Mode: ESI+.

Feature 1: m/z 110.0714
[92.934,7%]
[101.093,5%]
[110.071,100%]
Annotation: The ion is C5H8N3+. This scan alone may not settle the call. RT = 9.9 min

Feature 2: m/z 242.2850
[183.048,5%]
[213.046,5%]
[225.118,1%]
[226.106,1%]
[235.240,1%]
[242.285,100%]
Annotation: Ion formula probably C16H36N+. RT = 9.9 min

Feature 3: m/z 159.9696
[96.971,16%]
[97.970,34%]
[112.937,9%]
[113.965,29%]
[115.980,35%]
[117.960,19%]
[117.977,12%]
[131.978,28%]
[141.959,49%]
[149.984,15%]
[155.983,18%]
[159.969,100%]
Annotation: Ion formula probably C4H2NO4S+. RT = 10.0 min.
Fragment ions: 159.969 C4H2NO4S+ precursor; 141.959 C4NO3S+; 117.960 C2NO3S+; 115.980 C3H2NO2S+; 113.965 C3NO2S+; 97.970 C3NOS+

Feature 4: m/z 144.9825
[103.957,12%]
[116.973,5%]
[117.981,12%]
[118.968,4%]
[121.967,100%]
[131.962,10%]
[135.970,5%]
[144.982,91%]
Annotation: Likely inorganic or metal-containing ion. RT = 10.0 min

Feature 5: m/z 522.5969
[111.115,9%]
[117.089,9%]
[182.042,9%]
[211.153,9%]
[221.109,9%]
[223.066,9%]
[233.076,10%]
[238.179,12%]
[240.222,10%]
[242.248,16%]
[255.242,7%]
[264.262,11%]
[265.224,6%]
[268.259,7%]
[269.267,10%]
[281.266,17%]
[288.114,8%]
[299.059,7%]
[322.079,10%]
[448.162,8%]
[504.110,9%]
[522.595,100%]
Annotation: Ion formula probably C36H76N+. RT = 9.8 min

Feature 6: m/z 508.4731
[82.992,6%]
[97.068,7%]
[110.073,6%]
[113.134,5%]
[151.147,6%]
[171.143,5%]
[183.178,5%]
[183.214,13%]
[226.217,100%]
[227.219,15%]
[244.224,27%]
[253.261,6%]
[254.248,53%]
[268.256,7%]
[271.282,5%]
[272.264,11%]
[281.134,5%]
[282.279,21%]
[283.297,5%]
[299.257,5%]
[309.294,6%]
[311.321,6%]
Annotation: Likely the lipid Cer 32:2;O2 (C32H61NO3, [M+H]+). RT = 9.8 min.
Fragment ions: 299.257 C18H35O3+; 282.279 C18H36NO+; 254.248 C16H32NO+; 226.217 C14H28NO+; 151.147 C11H19+

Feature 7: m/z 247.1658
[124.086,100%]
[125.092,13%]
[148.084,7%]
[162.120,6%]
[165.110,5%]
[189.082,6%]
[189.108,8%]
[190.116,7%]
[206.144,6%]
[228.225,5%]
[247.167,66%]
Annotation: The ion is C12H19N6+. This scan alone may not settle the call. RT = 9.9 min.
Fragment ions: 247.167 C12H19N6+ precursor; 124.086 C6H10N3+

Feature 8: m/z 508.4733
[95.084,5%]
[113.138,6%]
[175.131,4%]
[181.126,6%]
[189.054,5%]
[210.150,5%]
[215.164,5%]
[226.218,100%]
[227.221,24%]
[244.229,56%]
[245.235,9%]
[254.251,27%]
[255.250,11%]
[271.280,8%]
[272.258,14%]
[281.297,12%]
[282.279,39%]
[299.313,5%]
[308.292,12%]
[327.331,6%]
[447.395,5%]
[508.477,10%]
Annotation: Likely the lipid Cer 32:2;O2 (C32H61NO3, [M+H]+). RT = 9.8 min.
Fragment ions: 508.477 C32H62NO3+ precursor; 308.292 C20H38NO+; 282.279 C18H36NO+; 272.258 C16H34NO2+; 226.218 C14H28NO+; 215.164 C12H23O3+; 175.131 C9H19O3+; 95.084 C7H11+

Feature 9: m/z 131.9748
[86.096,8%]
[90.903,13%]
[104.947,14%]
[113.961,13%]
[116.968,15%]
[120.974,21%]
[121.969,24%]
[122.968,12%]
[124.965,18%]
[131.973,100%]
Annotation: Likely inorganic or metal-containing ion. This scan alone may not settle the call. RT = 10.0 min

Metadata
Organism or sample type: Homo sapiens
Mass spectrometer: maXis
Preparation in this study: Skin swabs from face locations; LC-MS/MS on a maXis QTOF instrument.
Time: day 1, 4 hours after first use
Treatment: Colgate facial cleanser
Material: facial skin swab
Project: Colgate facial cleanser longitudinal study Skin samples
Keywords: Facial cleanser, skin, temporal
